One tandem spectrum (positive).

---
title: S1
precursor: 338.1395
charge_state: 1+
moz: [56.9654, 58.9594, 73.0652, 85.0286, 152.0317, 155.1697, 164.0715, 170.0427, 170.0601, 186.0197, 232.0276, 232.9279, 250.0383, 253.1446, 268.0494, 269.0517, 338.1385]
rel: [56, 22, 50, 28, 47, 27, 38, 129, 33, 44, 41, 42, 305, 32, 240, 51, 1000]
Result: Tentative composition C15H25NNaO4S+. Another ion of the same compound would help confirm this. Observed at 166 s.

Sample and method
Sample origin: Homo sapiens
Acquired on: Q Exactive
Clinical group: healthy
Method: C18 positive ESI, Q Exactive
Material: urine
Extract: methanol
Data set: Amerindians UrbanizationGradient
MassIVE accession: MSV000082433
